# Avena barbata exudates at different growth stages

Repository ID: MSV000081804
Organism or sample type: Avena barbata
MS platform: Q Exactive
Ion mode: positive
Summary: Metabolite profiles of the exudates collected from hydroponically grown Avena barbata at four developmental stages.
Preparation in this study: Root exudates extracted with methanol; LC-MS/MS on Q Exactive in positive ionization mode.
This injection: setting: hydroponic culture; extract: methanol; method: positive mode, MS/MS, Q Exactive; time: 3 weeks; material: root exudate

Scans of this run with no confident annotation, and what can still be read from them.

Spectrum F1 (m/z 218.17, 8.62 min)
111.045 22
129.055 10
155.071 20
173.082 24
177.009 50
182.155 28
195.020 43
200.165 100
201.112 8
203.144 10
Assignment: No formula scored well. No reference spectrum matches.

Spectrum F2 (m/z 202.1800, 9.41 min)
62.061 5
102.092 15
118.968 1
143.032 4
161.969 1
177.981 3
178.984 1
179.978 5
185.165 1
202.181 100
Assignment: Fragments with one fitting formula: 102.092 C5H12NO+. No formula scored well. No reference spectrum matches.

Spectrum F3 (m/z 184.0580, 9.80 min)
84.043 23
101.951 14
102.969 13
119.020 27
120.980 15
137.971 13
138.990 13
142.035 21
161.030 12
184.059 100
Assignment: No formula scored well. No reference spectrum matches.

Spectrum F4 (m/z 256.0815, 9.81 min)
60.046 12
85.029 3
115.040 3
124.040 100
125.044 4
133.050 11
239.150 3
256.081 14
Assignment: Fragments with one fitting formula: 124.040 C6H6NO2+. No formula scored well. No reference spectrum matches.

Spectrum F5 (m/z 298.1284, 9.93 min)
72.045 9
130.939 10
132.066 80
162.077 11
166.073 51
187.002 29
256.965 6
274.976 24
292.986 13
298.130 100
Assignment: Fragments with one fitting formula: 166.073 C6H8N5O+, 132.066 C5H10NO3+, 72.045 C3H6NO+. No formula scored well. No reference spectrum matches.

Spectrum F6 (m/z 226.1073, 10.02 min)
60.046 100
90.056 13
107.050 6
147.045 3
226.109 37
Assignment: Fragments with one fitting formula: 107.050 C7H7O+, 90.056 C3H8NO2+. No formula scored well. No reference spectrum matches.

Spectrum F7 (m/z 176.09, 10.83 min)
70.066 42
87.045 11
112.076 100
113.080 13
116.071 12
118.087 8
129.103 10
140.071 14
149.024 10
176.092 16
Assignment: No formula scored well. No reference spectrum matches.

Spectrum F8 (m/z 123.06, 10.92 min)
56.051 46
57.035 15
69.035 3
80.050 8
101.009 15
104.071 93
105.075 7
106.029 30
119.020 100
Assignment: No formula scored well. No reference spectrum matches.

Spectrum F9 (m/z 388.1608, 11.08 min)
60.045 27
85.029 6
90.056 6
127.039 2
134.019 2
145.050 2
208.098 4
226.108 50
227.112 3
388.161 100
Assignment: Fragments with one fitting formula: 90.056 C3H8NO2+, 85.029 C4H5O2+. No formula scored well. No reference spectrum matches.

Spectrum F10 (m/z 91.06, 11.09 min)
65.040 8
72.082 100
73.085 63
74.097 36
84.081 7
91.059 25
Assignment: No formula scored well. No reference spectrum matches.

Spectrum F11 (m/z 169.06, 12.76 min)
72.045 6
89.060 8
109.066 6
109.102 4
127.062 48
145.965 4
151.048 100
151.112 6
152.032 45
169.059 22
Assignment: Fragments with one fitting formula: 89.060 C4H9O2+, 72.045 C3H6NO+. No formula scored well. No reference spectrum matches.

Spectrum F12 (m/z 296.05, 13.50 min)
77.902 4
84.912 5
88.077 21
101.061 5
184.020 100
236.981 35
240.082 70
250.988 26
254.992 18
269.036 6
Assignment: Fragments with one fitting formula: 88.077 C4H10NO+. No formula scored well. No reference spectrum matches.

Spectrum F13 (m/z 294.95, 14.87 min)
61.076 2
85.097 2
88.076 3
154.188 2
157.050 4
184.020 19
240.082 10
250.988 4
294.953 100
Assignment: Fragments with one fitting formula: 88.076 C4H10NO+, 61.076 C2H9N2+. No formula scored well. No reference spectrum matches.

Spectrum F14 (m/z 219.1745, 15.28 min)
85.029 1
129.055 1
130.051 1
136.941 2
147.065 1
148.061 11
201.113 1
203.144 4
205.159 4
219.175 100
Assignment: No formula scored well. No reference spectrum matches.

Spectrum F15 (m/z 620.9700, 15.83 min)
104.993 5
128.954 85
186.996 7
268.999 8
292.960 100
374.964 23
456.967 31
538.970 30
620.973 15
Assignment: Likely inorganic or metal-containing ion. Confidence 0.80.

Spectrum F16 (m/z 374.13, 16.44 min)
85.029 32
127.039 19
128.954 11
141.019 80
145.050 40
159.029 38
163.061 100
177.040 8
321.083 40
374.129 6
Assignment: Fragments with one fitting formula: 127.039 C6H7O3+, 85.029 C4H5O2+. No formula scored well. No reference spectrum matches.

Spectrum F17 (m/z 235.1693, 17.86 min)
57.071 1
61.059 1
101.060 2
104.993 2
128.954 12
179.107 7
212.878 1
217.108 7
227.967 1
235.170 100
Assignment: Fragments with one fitting formula: 101.060 C5H9O2+. No formula scored well. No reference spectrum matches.

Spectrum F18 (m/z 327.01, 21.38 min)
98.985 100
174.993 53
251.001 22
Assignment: No formula scored well. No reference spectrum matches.

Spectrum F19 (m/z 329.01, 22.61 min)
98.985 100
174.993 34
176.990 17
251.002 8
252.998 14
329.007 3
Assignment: No formula scored well. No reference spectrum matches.

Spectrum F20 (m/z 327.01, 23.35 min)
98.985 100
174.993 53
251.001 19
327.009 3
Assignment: No formula scored well. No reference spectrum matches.

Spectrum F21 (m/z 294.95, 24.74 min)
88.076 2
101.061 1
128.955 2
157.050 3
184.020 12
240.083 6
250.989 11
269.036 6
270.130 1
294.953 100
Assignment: Fragments with one fitting formula: 88.076 C4H10NO+. No formula scored well. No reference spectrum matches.

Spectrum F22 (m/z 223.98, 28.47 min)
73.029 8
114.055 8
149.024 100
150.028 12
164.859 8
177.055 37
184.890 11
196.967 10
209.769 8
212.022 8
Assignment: No formula scored well. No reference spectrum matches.

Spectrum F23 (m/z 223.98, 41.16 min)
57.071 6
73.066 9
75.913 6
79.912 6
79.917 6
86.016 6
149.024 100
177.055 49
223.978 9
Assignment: No formula scored well. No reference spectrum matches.

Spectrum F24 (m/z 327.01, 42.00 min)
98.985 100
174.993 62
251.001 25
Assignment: No formula scored well. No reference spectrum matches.
